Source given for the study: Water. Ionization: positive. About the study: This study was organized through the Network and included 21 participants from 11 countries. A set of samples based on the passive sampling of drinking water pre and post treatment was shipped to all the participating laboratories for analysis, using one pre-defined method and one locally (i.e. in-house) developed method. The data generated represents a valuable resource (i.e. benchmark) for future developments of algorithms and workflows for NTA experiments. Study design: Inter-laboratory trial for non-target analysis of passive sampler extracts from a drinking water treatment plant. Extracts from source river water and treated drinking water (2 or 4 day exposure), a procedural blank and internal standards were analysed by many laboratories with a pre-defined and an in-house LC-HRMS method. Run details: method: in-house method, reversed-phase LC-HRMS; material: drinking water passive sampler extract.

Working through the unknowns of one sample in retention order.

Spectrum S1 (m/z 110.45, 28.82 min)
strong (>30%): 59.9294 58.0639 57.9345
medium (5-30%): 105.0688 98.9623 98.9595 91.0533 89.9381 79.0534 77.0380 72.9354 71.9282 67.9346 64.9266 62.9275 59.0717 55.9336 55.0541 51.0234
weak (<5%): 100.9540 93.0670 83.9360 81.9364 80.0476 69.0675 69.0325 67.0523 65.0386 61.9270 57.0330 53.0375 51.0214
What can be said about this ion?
Formula: undetermined. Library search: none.

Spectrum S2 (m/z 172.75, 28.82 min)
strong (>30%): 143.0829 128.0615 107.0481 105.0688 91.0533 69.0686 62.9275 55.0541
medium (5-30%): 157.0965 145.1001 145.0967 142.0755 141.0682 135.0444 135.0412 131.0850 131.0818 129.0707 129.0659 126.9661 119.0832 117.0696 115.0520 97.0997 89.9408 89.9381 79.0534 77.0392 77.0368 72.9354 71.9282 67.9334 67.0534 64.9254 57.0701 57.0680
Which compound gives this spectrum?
Formula: undetermined. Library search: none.

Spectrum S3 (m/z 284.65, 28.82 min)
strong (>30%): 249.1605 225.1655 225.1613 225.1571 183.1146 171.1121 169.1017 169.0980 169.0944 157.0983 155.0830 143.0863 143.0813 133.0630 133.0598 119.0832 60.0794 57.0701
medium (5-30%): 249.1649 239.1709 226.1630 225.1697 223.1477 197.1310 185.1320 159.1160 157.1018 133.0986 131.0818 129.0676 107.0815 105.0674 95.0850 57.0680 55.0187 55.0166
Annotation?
Small ions: 57.0701 C4H9+. Formula: undetermined. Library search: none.

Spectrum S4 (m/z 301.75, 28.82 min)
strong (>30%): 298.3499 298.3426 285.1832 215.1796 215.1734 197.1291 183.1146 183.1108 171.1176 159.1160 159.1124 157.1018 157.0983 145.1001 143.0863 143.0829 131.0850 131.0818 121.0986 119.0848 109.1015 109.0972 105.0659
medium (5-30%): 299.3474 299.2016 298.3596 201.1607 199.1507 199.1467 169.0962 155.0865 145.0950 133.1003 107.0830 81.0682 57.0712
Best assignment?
Formula: undetermined. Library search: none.

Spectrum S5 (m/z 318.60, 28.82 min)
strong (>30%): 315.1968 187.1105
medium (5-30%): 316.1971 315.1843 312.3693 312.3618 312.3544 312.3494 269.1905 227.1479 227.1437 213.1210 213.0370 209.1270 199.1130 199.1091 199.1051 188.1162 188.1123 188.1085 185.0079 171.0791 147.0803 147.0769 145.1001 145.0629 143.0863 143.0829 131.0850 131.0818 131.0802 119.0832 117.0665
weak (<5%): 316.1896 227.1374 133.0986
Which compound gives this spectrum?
Formula: undetermined. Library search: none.

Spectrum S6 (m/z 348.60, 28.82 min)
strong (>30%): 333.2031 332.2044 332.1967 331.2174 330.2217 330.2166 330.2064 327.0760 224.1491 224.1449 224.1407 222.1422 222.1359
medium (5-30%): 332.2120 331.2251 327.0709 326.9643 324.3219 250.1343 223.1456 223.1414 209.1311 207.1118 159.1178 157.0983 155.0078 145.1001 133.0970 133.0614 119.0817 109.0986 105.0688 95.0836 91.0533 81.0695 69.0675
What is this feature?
Small ions: 119.0817 C4H11N2O2+, 81.0695 C6H9+. Formula: undetermined. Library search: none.

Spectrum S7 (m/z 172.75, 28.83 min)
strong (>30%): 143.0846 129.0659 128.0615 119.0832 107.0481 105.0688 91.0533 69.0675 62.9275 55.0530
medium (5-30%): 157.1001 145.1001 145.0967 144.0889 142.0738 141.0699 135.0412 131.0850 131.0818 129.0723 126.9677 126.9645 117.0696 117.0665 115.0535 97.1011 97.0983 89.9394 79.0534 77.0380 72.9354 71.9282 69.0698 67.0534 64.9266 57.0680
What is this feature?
Formula: undetermined. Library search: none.

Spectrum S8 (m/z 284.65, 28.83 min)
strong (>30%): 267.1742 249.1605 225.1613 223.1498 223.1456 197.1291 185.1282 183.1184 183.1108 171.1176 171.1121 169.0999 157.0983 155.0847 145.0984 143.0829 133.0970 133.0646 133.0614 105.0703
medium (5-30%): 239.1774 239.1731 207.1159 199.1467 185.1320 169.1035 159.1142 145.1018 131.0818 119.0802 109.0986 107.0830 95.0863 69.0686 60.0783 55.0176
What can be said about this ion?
Small ions: 55.0176 C3H3O+. Formula: undetermined. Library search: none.
